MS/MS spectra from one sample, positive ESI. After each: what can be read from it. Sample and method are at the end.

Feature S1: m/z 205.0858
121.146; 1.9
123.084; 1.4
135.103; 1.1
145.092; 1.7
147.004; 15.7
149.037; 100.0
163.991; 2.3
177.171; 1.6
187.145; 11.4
Tentative composition C12H13O3+. It comes off at 31.4 min.

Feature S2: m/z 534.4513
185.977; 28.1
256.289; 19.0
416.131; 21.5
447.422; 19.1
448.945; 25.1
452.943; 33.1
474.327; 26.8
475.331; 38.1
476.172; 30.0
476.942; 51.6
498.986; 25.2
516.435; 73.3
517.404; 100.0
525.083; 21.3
Tentative composition C33H60NO4+. It comes off at 31.1 min.

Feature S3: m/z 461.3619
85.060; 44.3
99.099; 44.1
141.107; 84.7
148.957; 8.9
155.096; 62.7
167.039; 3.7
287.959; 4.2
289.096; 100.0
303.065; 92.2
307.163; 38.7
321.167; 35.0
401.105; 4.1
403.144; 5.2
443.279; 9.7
Tentative composition C29H49O4+. This ion alone may not settle the call. Some main peaks are unassigned, so the spectrum may be mixed. It comes off at 29.0 min.

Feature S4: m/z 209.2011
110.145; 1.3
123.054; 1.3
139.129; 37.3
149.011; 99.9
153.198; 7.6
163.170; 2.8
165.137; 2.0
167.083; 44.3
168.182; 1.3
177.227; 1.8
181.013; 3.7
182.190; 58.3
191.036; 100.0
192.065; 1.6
Tentative composition C13H25N2+. A better scan would help confirm this. Some main peaks are unassigned, so the spectrum may be mixed. It comes off at 32.1 min.

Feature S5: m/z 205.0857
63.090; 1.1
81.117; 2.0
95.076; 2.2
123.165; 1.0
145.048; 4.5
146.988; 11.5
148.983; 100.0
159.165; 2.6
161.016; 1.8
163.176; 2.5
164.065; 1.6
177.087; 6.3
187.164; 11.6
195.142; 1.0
Ion formula C12H13O3+; adduct and structure open. A better scan would help confirm this. Some main peaks are unassigned, so the spectrum may be mixed. It comes off at 31.7 min.

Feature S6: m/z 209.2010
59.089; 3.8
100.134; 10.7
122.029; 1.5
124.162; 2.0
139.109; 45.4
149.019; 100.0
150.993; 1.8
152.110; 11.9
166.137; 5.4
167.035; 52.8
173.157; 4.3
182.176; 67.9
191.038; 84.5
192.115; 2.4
Ion formula C13H25N2+; adduct and structure open. A better scan would help confirm this. Some main peaks are unassigned, so the spectrum may be mixed. It comes off at 29.3 min.

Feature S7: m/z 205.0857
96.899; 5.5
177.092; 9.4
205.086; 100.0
Tentative composition C12H13O3+. A better scan would help confirm this. Confidence 0.84. It comes off at 30.8 min.
Peaks: 177.092 C11H13O2+ (CO lost) | 205.086 C12H13O3+ (precursor)

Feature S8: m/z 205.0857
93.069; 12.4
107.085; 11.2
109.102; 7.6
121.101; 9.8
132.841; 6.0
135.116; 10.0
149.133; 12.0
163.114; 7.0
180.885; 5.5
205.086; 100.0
Ion formula C12H13O3+; adduct and structure open. It comes off at 29.1 min.

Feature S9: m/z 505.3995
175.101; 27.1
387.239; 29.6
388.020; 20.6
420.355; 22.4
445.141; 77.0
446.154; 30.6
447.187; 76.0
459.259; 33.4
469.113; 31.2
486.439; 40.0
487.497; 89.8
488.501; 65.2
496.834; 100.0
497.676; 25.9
Tentative composition C30H53N2O4+. A better scan would help confirm this. Some main peaks are unassigned, so the spectrum may be mixed. It comes off at 30.5 min.

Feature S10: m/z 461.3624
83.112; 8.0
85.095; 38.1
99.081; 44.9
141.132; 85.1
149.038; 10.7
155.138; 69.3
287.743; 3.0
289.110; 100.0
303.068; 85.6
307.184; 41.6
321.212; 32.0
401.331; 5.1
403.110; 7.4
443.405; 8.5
Tentative composition C29H49O4+. This ion alone may not settle the call. Some main peaks are unassigned, so the spectrum may be mixed. It comes off at 30.6 min.

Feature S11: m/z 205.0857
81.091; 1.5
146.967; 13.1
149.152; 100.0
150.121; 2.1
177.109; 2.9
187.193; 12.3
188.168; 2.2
C12H13O3+; most likely C12H12O3 as [M+H]+. No structure assigned. Some main peaks are unassigned, so the spectrum may be mixed. It comes off at 29.4 min.

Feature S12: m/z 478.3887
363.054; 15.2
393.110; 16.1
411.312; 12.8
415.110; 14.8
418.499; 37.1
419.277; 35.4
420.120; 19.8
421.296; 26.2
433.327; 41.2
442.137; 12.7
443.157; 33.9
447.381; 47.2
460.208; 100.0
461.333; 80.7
Tentative composition C29H52NO4+. Some main peaks are unassigned, so the spectrum may be mixed. It comes off at 28.9 min.

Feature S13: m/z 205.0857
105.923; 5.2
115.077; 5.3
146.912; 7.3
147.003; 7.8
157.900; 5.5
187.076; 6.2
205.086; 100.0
Tentative composition C12H13O3+. It comes off at 29.8 min.

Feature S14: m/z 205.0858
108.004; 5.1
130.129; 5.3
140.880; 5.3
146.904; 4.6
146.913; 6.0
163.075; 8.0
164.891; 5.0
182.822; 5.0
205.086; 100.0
Tentative composition C12H13O3+. It comes off at 32.1 min.

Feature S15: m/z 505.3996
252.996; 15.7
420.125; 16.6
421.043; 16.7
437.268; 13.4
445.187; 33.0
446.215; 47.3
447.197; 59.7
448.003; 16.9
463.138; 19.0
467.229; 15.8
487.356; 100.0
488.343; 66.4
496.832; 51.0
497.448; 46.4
Tentative composition C30H53N2O4+. A better scan would help confirm this. Some main peaks are unassigned, so the spectrum may be mixed. It comes off at 31.7 min.

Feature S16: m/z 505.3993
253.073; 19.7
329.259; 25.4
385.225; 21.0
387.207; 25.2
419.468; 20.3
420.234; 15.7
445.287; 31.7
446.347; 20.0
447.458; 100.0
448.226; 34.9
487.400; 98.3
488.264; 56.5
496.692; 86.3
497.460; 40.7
Tentative composition C30H53N2O4+. A better scan would help confirm this. Some main peaks are unassigned, so the spectrum may be mixed. It comes off at 29.8 min.

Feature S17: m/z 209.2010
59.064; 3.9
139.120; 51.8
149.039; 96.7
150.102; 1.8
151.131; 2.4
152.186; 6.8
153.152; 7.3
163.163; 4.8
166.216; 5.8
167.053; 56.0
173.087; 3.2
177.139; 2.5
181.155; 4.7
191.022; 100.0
Ion formula C13H25N2+; adduct and structure open. A better scan would help confirm this. Some main peaks are unassigned, so the spectrum may be mixed. It comes off at 30.0 min.

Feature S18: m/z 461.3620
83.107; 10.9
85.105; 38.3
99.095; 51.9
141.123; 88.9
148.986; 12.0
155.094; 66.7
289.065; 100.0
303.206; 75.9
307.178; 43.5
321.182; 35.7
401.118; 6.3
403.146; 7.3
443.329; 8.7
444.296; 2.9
Tentative composition C29H49O4+. This ion alone may not settle the call. Some main peaks are unassigned, so the spectrum may be mixed. It comes off at 30.1 min.

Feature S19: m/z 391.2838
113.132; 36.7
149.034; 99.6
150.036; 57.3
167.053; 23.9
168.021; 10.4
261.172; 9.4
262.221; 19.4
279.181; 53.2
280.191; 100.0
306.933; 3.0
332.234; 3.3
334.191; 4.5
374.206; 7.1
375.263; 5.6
Tentative composition C24H39O4+. Some main peaks are unassigned, so the spectrum may be mixed. It comes off at 28.8 min.

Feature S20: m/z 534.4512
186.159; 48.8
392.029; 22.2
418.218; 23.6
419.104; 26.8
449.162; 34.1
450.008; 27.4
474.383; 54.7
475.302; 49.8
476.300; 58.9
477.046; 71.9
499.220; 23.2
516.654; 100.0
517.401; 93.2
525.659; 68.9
Tentative composition C33H60NO4+. A better scan would help confirm this. Some main peaks are unassigned, so the spectrum may be mixed. It comes off at 30.8 min.

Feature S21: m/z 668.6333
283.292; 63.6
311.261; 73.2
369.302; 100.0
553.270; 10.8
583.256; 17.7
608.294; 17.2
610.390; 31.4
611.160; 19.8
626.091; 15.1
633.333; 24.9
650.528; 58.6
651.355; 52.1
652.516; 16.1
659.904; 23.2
Tentative composition C45H82NO2+. It comes off at 29.0 min.

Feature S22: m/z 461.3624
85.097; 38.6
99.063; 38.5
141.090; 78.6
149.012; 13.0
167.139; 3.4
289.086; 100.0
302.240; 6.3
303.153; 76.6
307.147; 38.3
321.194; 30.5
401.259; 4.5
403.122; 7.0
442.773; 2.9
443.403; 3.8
Tentative composition C29H49O4+. This ion alone may not settle the call. Some main peaks are unassigned, so the spectrum may be mixed. It comes off at 31.2 min.

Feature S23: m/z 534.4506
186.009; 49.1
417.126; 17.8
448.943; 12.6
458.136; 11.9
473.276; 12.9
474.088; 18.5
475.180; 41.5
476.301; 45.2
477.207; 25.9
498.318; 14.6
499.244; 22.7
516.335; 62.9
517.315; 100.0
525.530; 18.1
Tentative composition C33H60NO4+. A better scan would help confirm this. Some main peaks are unassigned, so the spectrum may be mixed. It comes off at 30.1 min.

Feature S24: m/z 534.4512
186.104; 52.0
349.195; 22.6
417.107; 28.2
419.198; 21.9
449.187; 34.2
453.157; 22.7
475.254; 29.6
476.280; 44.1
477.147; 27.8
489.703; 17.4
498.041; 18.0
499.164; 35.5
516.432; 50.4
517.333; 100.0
Tentative composition C33H60NO4+. It comes off at 32.3 min.

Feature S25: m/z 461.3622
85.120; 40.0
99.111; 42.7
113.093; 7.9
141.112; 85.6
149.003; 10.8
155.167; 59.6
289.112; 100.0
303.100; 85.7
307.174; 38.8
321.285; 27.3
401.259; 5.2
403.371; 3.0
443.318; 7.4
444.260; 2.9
Tentative composition C29H49O4+. This ion alone may not settle the call. Some main peaks are unassigned, so the spectrum may be mixed. It comes off at 31.7 min.

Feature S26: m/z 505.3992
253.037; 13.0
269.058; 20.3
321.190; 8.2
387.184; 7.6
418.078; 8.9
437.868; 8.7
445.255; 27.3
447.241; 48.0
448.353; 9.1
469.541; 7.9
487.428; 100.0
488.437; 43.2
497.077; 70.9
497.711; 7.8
Tentative composition C30H53N2O4+. A better scan would help confirm this. It comes off at 29.1 min.

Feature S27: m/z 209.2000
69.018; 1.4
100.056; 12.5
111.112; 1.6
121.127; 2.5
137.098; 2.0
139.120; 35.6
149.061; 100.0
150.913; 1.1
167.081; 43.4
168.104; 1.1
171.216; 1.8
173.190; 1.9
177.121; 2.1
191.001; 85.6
Likely siloxane background ion. A better scan would help confirm this. Confidence 0.88. It comes off at 30.9 min.

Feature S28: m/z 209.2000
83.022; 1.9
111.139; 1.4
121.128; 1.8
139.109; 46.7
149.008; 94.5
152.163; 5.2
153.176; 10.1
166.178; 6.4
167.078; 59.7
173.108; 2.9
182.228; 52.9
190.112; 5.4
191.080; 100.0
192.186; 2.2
Likely siloxane background ion. A better scan would help confirm this. Confidence 0.79. It comes off at 31.3 min.

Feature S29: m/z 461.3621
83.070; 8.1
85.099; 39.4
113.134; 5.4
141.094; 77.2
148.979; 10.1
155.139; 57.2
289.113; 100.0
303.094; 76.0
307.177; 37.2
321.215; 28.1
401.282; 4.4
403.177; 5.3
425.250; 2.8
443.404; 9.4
Tentative composition C29H49O4+. This ion alone may not settle the call. Some main peaks are unassigned, so the spectrum may be mixed. It comes off at 29.5 min.

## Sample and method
Organism or sample type: Homo sapiens
MS platform: LTQ Velos ETD
Method: LC-MS/MS lipidomics, positive mode
Material: cerebrospinal fluid
Clinical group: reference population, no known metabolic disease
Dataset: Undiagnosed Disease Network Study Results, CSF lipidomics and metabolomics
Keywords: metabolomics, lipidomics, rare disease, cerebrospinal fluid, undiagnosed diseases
